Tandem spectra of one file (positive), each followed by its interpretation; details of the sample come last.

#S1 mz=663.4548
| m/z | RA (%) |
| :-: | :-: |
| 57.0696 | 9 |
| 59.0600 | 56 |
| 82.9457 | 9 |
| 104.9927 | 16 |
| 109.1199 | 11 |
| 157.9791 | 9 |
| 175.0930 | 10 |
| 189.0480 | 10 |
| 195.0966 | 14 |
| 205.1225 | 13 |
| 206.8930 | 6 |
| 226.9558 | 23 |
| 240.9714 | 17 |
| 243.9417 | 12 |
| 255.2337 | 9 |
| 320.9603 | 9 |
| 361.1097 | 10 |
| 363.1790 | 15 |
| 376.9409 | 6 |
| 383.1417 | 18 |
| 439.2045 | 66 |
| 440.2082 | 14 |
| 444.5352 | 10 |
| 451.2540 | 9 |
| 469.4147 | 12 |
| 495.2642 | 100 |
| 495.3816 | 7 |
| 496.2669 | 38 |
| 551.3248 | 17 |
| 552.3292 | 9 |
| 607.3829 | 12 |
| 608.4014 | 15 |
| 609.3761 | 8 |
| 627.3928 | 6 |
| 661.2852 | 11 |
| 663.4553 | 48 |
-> Composition C42H64O4P+; not identified further. Elutes at 1519 s.

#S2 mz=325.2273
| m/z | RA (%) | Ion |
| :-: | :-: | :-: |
| 69.0703 | 9 | C5H9+ |
| 77.0044 | 4 |  |
| 77.0142 | 6 | C4HN2+ |
| 84.0807 | 5 | C5H10N+ |
| 84.0930 | 5 |  |
| 86.0971 | 66 | C5H12N+ |
| 87.1004 | 6 |  |
| 91.0548 | 100 | C7H7+ benzyl/tropylium |
| 92.0573 | 8 |  |
| 95.0477 | 6 |  |
| 98.9835 | 38 |  |
| 105.0477 | 5 |  |
| 116.9946 | 4 |  |
| 121.1013 | 4 | C9H13+ |
| 131.0706 | 8 |  |
| 141.1262 | 5 | C9H17O+ |
| 148.1129 | 5 | C10H14N+ |
| 159.1156 | 5 | C12H15+ |
| 174.9955 | 4 |  |
| 228.2146 | 4 |  |
| 233.0373 | 5 |  |
| 233.1633 | 19 | C14H21N2O+ (loss of C7H8) |
| 237.1493 | 4 |  |
| 259.1249 | 6 |  |
| 325.2276 | 19 | C21H29N2O+ precursor |
-> Likely Denatonium, CC[N+](CC)(CC(=O)Nc1c(C)cccc1C)Cc1ccccc1 (C21H29N2O, [M]+). Elutes at 1519 s.
Structure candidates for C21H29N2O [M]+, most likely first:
- Denatonium, CC[N+](CC)(CC(=O)Nc1c(C)cccc1C)Cc1ccccc1 87%
- other 13%

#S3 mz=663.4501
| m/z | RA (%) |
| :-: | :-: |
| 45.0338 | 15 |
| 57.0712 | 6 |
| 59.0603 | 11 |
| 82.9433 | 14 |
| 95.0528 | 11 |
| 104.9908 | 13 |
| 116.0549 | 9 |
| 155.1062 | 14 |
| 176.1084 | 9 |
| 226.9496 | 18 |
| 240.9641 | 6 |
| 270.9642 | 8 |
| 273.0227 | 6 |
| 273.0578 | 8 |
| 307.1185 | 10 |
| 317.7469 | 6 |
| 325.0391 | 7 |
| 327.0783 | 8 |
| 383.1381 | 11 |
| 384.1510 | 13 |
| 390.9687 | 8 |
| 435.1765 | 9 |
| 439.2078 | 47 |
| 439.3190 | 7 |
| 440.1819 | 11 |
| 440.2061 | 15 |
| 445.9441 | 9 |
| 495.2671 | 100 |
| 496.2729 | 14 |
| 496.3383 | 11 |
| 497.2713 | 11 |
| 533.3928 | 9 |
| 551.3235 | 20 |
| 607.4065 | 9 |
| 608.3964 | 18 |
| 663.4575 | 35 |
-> Likely formula C42H63O4P ([M+H]+, ion C42H64O4P+). Elutes at 1524 s.

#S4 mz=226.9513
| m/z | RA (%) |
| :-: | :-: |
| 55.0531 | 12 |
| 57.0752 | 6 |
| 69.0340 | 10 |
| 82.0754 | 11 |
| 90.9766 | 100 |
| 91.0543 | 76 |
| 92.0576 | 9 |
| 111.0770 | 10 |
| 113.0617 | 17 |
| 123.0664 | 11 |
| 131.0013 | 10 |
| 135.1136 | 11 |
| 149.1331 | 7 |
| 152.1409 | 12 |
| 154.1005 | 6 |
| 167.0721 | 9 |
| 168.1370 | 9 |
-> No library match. Formula: undetermined. Elutes at 1524 s.

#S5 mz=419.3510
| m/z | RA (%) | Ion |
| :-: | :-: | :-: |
| 54.9298 | 11 |  |
| 57.0707 | 12 | C4H9+ |
| 80.9470 | 6 |  |
| 85.0644 | 6 | C5H9O+ |
| 85.1014 | 6 | C6H13+ |
| 89.9679 | 7 |  |
| 90.9766 | 8 |  |
| 97.0987 | 8 |  |
| 104.9901 | 5 |  |
| 106.9596 | 6 |  |
| 107.0491 | 100 | C7H7O+ |
| 110.0664 | 6 |  |
| 149.0223 | 30 |  |
| 149.0594 | 26 | C9H9O2+ |
| 151.0649 | 6 |  |
| 151.1109 | 5 | C10H15O+ |
| 158.9637 | 6 |  |
| 181.0833 | 6 |  |
| 183.1052 | 6 |  |
| 214.9660 | 6 |  |
| 216.9198 | 9 |  |
| 226.9500 | 6 |  |
| 228.1566 | 4 |  |
| 257.0960 | 8 |  |
| 291.2070 | 5 |  |
| 306.1819 | 6 |  |
| 345.3172 | 4 | C24H41O+ (loss of C3H6O2) |
-> Likely formula C27H46O3 ([M+H]+, ion C27H47O3+). This scan alone may not settle the call. Elutes at 1527 s.
Structure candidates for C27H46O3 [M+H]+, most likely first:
- octadecyl 3-(4-hydroxyphenyl)propanoate, CCCCCCCCCCCCCCCCCCOC(=O)CCc1ccc(O)cc1 39%
- other 61%

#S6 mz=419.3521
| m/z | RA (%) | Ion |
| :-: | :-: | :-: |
| 57.0700 | 13 | C4H9+ |
| 71.0890 | 9 |  |
| 77.0368 | 4 |  |
| 99.1193 | 6 |  |
| 107.0488 | 100 | C7H7O+ |
| 108.0515 | 6 |  |
| 109.0795 | 4 |  |
| 123.0915 | 5 |  |
| 135.0838 | 5 |  |
| 149.0215 | 24 |  |
| 149.0604 | 31 | C9H9O2+ |
| 150.0648 | 4 |  |
| 167.0710 | 6 | C9H11O3+ |
| 216.9259 | 8 |  |
| 226.9491 | 12 |  |
| 293.1811 | 8 |  |
-> Likely formula C27H46O3 ([M+H]+, ion C27H47O3+). This scan alone may not settle the call. Elutes at 1527 s.
Structure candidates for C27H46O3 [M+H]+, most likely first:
- octadecyl 3-(4-hydroxyphenyl)propanoate, CCCCCCCCCCCCCCCCCCOC(=O)CCc1ccc(O)cc1 39%
- other 61%

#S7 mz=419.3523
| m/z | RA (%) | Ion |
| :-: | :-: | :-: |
| 45.0481 | 7 |  |
| 57.0700 | 18 | C4H9+ |
| 59.0609 | 17 |  |
| 71.0861 | 27 | C5H11+ |
| 72.0885 | 9 |  |
| 80.9471 | 12 |  |
| 85.1102 | 4 |  |
| 90.9758 | 11 |  |
| 107.0493 | 100 | C7H7O+ |
| 108.0689 | 8 |  |
| 123.0781 | 7 |  |
| 127.1485 | 5 | C9H19+ |
| 149.0224 | 32 |  |
| 149.0581 | 30 |  |
| 150.0234 | 8 |  |
| 167.0662 | 5 |  |
| 169.0822 | 6 |  |
| 212.8680 | 10 |  |
| 216.9208 | 11 |  |
| 226.9408 | 5 |  |
| 338.2352 | 6 |  |
-> Likely formula C27H46O3 ([M+H]+, ion C27H47O3+). This scan alone may not settle the call. Elutes at 1528 s.
Structure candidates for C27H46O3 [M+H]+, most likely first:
- octadecyl 3-(4-hydroxyphenyl)propanoate, CCCCCCCCCCCCCCCCCCOC(=O)CCc1ccc(O)cc1 39%
- other 61%

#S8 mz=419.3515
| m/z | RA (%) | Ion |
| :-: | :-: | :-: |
| 57.0695 | 32 | C4H9+ |
| 59.0597 | 26 |  |
| 60.0854 | 7 |  |
| 71.0857 | 19 | C5H11+ |
| 85.0998 | 5 |  |
| 90.9765 | 8 |  |
| 107.0491 | 100 | C7H7O+ |
| 108.0528 | 9 |  |
| 127.1496 | 7 |  |
| 129.0887 | 6 |  |
| 149.0231 | 18 |  |
| 149.0572 | 6 |  |
| 149.1711 | 5 |  |
| 162.0997 | 6 |  |
| 167.0318 | 7 |  |
| 167.0806 | 6 |  |
| 207.1380 | 6 | C13H19O2+ |
| 226.1686 | 5 |  |
| 264.1295 | 4 |  |
| 297.2813 | 6 |  |
| 377.2315 | 7 |  |
| 402.2950 | 5 |  |
| 404.9665 | 5 |  |
-> Likely formula C27H46O3 ([M+H]+, ion C27H47O3+). This scan alone may not settle the call. Elutes at 1528 s.
Structure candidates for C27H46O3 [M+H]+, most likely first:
- octadecyl 3-(4-hydroxyphenyl)propanoate, CCCCCCCCCCCCCCCCCCOC(=O)CCc1ccc(O)cc1 29%
- other 71%

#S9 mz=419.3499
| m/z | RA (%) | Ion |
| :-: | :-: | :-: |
| 56.0591 | 8 |  |
| 58.0744 | 12 |  |
| 59.0592 | 8 |  |
| 71.0860 | 8 | C5H11+ |
| 80.9484 | 10 |  |
| 85.0998 | 19 |  |
| 107.0487 | 100 | C7H7O+ |
| 111.1129 | 8 |  |
| 118.0289 | 7 |  |
| 121.0658 | 27 | C8H9O+ |
| 121.0902 | 11 |  |
| 122.0707 | 8 |  |
| 149.0222 | 14 |  |
| 149.0603 | 50 | C9H9O2+ |
| 166.1131 | 8 |  |
| 197.0729 | 8 |  |
| 203.0272 | 6 |  |
| 204.1024 | 7 |  |
| 216.9257 | 36 |  |
| 226.9503 | 24 |  |
| 293.1714 | 5 |  |
| 296.2495 | 7 |  |
| 323.2142 | 5 |  |
| 357.3227 | 9 |  |
| 361.3060 | 9 |  |
| 383.1674 | 7 |  |
-> Tentative composition C27H47O3+. Elutes at 1529 s.
Structure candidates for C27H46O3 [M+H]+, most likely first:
- octadecyl 3-(4-hydroxyphenyl)propanoate, CCCCCCCCCCCCCCCCCCOC(=O)CCc1ccc(O)cc1 15%
- 21-(4-hydroxyphenyl)henicosanoic acid, O=C(O)CCCCCCCCCCCCCCCCCCCCc1ccc(O)cc1 12%
- 3-(4-octadecoxyphenyl)propanoic acid, CCCCCCCCCCCCCCCCCCOc1ccc(CCC(=O)O)cc1 7%
- 3-(4-hydroxyphenyl)propyl octadecanoate, CCCCCCCCCCCCCCCCCC(=O)OCCCc1ccc(O)cc1 5%
- 2-(4-hydroxyphenyl)ethyl nonadecanoate, CCCCCCCCCCCCCCCCCCC(=O)OCCc1ccc(O)cc1 4%
- other 57%

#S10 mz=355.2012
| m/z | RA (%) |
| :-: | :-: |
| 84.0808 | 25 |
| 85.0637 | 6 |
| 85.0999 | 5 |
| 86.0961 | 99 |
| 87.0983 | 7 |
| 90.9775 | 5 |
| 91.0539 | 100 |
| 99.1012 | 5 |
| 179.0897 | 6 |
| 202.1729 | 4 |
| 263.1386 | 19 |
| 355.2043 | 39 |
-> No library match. Tentative formulas, best first: C21H27N2O3+ 0.39. Small ions: 91.0539 C7H7+, 86.0961 C5H12N+, 85.0999 C6H13+, 84.0808 C5H10N+. Possible markers: 91.0539 (benzyl or tropylium), 86.0961 (leucine or isoleucine immonium), 84.0808 (lysine or pipecolate immonium). Elutes at 1530 s.

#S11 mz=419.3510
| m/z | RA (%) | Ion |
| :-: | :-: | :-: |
| 45.0324 | 7 | C2H5O+ |
| 80.9471 | 11 |  |
| 81.0701 | 5 | C6H9+ |
| 85.1006 | 10 | C6H13+ |
| 90.9763 | 5 |  |
| 107.0492 | 100 | C7H7O+ |
| 107.0841 | 5 |  |
| 109.0655 | 5 | C7H9O+ |
| 121.0648 | 16 | C8H9O+ |
| 149.0247 | 14 |  |
| 149.0614 | 12 |  |
| 150.0258 | 5 |  |
| 150.0641 | 5 |  |
| 161.0835 | 6 |  |
| 167.0690 | 8 | C9H11O3+ |
| 216.9196 | 7 |  |
| 226.9473 | 4 |  |
-> Likely formula C27H46O3 ([M+H]+, ion C27H47O3+). This scan alone may not settle the call. Elutes at 1530 s.
Structure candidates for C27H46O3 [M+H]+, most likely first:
- octadecyl 3-(4-hydroxyphenyl)propanoate, CCCCCCCCCCCCCCCCCCOC(=O)CCc1ccc(O)cc1 39%
- other 61%

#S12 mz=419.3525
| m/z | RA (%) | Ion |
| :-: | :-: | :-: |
| 57.0700 | 8 | C4H9+ |
| 71.0851 | 6 | C5H11+ |
| 72.0902 | 8 |  |
| 85.1022 | 13 | C6H13+ |
| 90.9761 | 12 |  |
| 104.0558 | 11 |  |
| 107.0484 | 100 | C7H7O+ |
| 108.0347 | 4 |  |
| 108.0524 | 7 |  |
| 121.0640 | 8 | C8H9O+ |
| 127.1455 | 9 |  |
| 140.1202 | 10 |  |
| 149.0220 | 35 |  |
| 149.0604 | 17 | C9H9O2+ |
| 149.0761 | 10 |  |
| 150.0244 | 9 |  |
| 150.0622 | 11 |  |
| 163.1108 | 10 | C11H15O+ |
| 167.0327 | 10 |  |
| 167.0734 | 8 |  |
| 168.1047 | 6 |  |
| 181.1189 | 9 |  |
| 186.0564 | 10 |  |
| 197.2247 | 7 | C14H29+ |
| 216.9182 | 12 |  |
| 357.2598 | 10 |  |
| 361.1762 | 8 |  |
-> Tentative composition C27H47O3+. Elutes at 1531 s.
Structure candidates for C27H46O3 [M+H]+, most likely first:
- octadecyl 3-(4-hydroxyphenyl)propanoate, CCCCCCCCCCCCCCCCCCOC(=O)CCc1ccc(O)cc1 9%
- CC(C)(C)CCCCCCOC(=O)CCc1cc(C(C)(C)C)c(O)c(C(C)(C)C)c1 3%
- other 88%

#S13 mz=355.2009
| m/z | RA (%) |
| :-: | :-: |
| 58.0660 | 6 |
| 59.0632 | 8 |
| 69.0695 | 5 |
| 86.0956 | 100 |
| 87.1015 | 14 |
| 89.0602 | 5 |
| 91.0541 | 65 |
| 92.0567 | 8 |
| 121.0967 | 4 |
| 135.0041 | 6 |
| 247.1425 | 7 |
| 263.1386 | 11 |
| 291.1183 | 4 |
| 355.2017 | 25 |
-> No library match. Tentative formulas, best first: C21H27N2O3+ 0.57. The first would be C21H26N2O3 as [M+H]+. Under C21H27N2O3+: assigned ions: 263.1386 C14H19N2O3+, 247.1425 C14H19N2O2+, 121.0967 C4H13N2O2+, 91.0541 C7H7+, 86.0956 C5H12N+, 69.0695 C5H9+, 58.0660 C3H8N+. Elutes at 1531 s.

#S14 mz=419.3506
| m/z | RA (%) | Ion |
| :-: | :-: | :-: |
| 55.0427 | 6 |  |
| 59.0602 | 10 |  |
| 71.0847 | 12 | C5H11+ |
| 89.0613 | 5 |  |
| 91.0553 | 6 | C7H7+ |
| 107.0491 | 100 | C7H7O+ |
| 108.0510 | 4 |  |
| 114.0894 | 7 |  |
| 121.0746 | 7 |  |
| 149.0236 | 12 |  |
| 150.0287 | 7 |  |
| 216.9214 | 10 |  |
| 226.0910 | 7 |  |
| 226.9484 | 8 |  |
| 283.2022 | 6 |  |
| 323.2157 | 5 |  |
-> [M+H]+ of C27H46O3; a weak lead is octadecyl 3-(4-hydroxyphenyl)propanoate, CCCCCCCCCCCCCCCCCCOC(=O)CCc1ccc(O)cc1 or something close to it. Elutes at 1531 s.
Structure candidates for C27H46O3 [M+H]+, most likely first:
- octadecyl 3-(4-hydroxyphenyl)propanoate, CCCCCCCCCCCCCCCCCCOC(=O)CCc1ccc(O)cc1 44%
- other 56%

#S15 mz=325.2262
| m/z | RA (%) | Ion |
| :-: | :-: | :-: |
| 59.0627 | 5 |  |
| 65.0382 | 5 | C5H5+ |
| 72.0537 | 6 |  |
| 80.9728 | 4 |  |
| 86.0964 | 34 | C5H12N+ |
| 91.0537 | 100 | C7H7+ benzyl/tropylium |
| 98.9846 | 41 |  |
| 165.0511 | 5 |  |
| 233.1651 | 29 | C14H21N2O+ (loss of C7H8) |
| 325.2278 | 21 | C21H29N2O+ precursor |
-> Likely Denatonium, CC[N+](CC)(CC(=O)Nc1c(C)cccc1C)Cc1ccccc1 (C21H29N2O, [M]+). Likely class: Carboxylic acids and derivatives. Elutes at 1532 s.
Structure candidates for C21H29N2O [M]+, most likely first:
- Denatonium, CC[N+](CC)(CC(=O)Nc1c(C)cccc1C)Cc1ccccc1 87%
- other 13%

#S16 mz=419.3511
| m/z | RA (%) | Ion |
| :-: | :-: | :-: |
| 57.0690 | 9 | C4H9+ |
| 59.0593 | 26 |  |
| 71.0878 | 20 |  |
| 77.0398 | 5 |  |
| 80.9462 | 7 |  |
| 83.0140 | 6 |  |
| 83.0853 | 8 | C6H11+ |
| 85.1011 | 30 | C6H13+ |
| 90.9763 | 8 |  |
| 97.0657 | 5 | C6H9O+ |
| 107.0489 | 100 | C7H7O+ |
| 107.0702 | 12 | C4H11O3+ |
| 120.0755 | 5 |  |
| 128.1493 | 9 |  |
| 149.0218 | 31 |  |
| 167.0677 | 9 |  |
| 216.9223 | 8 |  |
| 306.0946 | 7 |  |
-> Likely formula C27H46O3 ([M+H]+, ion C27H47O3+). This scan alone may not settle the call. Elutes at 1533 s.
Structure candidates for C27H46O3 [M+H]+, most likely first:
- octadecyl 3-(4-hydroxyphenyl)propanoate, CCCCCCCCCCCCCCCCCCOC(=O)CCc1ccc(O)cc1 39%
- other 61%

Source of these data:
Organism or sample type: Nepenthes x ventrata
Acquired on: Bruker Daltonics maXis series
Run details: extract: non-polar (MTBE); treatment: untreated (no prey); method: diluted 1:10 injection, positive mode; material: pitcher tissue; time: 72 h
Title: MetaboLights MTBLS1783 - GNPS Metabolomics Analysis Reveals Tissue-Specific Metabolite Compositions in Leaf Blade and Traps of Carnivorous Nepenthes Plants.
